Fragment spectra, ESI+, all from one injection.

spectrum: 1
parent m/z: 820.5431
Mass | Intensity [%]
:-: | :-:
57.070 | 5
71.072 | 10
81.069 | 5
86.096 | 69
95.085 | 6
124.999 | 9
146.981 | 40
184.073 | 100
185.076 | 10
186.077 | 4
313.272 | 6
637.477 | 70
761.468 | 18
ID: Best ion formula, uncertain: C44H80NNaO9P+. Another ion of the same compound would help confirm this. Confidence 0.65. RT = 919 s.
Peak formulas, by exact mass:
- m/z 761.468 C41H71NaO9P+ loss of C3H9N
- m/z 313.272 C19H37O3+
- m/z 146.981 C2H5NaO4P+
- m/z 95.085 C7H11+
- m/z 86.096 C5H12N+
- m/z 81.069 C6H9+
- m/z 57.070 C4H9+

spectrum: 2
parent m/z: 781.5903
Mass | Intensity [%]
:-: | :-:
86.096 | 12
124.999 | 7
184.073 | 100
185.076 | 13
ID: Best ion formula, uncertain: C45H83NO7P+. The selected precursor is its M+1 isotope peak. Confidence 0.83. RT = 920 s

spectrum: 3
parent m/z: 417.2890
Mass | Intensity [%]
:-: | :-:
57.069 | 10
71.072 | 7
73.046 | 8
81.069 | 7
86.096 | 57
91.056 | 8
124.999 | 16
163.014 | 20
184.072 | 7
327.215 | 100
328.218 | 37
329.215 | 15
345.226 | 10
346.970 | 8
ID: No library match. Formula: undetermined. Small ions: 86.096 C5H12N+, 81.069 C6H9+, 57.069 C4H9+. RT = 943 s

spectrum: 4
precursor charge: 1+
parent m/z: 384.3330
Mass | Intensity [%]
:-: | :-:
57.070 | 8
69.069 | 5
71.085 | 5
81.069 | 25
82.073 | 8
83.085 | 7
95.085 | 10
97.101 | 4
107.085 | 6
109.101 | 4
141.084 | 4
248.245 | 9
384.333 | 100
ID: [M+H]+ of C27H42O; a weak lead is 3,5-cholestadien-7-one, CC(C)CCCC(C)C1CCC2C3C(=O)C=C4C=CCCC4(C)C3CCC12C or something close to it. The selected precursor is its M+1 isotope peak. Confidence 0.51. RT = 949 s

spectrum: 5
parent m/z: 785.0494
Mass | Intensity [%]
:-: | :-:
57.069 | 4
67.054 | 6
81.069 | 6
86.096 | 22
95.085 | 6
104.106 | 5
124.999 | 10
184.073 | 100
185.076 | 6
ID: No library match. Formula: undetermined. Small ions: 95.085 C7H11+, 86.096 C5H12N+, 81.069 C6H9+, 67.054 C5H7+. RT = 962 s

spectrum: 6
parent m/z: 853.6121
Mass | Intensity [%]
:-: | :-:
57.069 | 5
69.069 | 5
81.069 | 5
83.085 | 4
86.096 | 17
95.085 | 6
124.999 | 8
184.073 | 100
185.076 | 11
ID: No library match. Formula: undetermined. Small ions: 95.085 C7H11+, 86.096 C5H12N+. RT = 970 s

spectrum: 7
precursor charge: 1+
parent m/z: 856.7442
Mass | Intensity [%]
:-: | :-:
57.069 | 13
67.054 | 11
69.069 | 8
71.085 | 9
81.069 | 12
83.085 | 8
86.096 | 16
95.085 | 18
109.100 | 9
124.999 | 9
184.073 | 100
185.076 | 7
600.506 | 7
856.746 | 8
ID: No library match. Formula: undetermined. Small ions: 109.100 C8H13+, 95.085 C7H11+, 86.096 C5H12N+, 83.085 C6H11+, 81.069 C6H9+, 71.085 C5H11+, 69.069 C5H9+, 67.054 C5H7+, 57.069 C4H9+. RT = 1003 s

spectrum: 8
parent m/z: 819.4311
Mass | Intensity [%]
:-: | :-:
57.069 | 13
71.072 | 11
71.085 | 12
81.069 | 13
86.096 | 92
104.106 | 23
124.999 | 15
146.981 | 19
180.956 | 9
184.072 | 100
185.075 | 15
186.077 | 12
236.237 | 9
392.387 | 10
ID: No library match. Formula: undetermined. Small ions: 104.106 C5H14NO+, 86.096 C5H12N+, 81.069 C6H9+, 71.085 C5H11+, 57.069 C4H9+. Possible markers: 104.106 (choline). RT = 1017 s

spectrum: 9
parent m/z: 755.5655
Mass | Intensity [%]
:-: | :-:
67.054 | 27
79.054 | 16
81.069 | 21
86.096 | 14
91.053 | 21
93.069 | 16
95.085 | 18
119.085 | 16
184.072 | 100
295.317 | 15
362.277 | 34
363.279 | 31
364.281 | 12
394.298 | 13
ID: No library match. Formula: undetermined. Small ions: 119.085 C9H11+, 95.085 C7H11+, 93.069 C7H9+, 91.053 C7H7+, 86.096 C5H12N+, 81.069 C6H9+, 79.054 C6H7+, 67.054 C5H7+. Possible markers: 91.053 (benzyl or tropylium). RT = 1033 s

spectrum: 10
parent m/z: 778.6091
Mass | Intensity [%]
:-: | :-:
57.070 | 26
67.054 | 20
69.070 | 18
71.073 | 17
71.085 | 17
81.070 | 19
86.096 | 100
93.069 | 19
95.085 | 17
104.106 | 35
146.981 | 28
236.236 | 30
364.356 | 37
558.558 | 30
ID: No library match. Formula: undetermined. Small ions: 104.106 C5H14NO+, 95.085 C7H11+, 93.069 C7H9+, 86.096 C5H12N+, 81.070 C6H9+, 71.085 C5H11+, 69.070 C5H9+, 67.054 C5H7+, 57.070 C4H9+. Possible markers: 104.106 (choline). RT = 1040 s

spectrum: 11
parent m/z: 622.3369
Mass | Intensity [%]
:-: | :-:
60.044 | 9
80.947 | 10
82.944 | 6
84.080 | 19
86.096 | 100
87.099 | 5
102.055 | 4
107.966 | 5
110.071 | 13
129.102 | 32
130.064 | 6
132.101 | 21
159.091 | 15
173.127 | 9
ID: Best ion formula, uncertain: C37H44N5O4+. Confidence 0.74. RT = 1059 s.
Peak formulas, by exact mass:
- m/z 173.127 C8H17N2O2+
- m/z 159.091 C10H11N2+
- m/z 132.101 C6H14NO2+
- m/z 130.064 C9H8N+
- m/z 129.102 C6H13N2O+
- m/z 110.071 C5H8N3+
- m/z 102.055 C4H8NO2+
- m/z 86.096 C5H12N+
- m/z 84.080 C5H10N+
- m/z 60.044 C2H6NO+

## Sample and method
Organism or sample type: Homo sapiens
Instrument: Orbitrap Fusion Lumos
Extract: cold ethanol protein precipitation
Group: suite 3 material C
Material: plasma (NIST RM 8231 suite)
Method: C18 HSS T3, positive mode
Title: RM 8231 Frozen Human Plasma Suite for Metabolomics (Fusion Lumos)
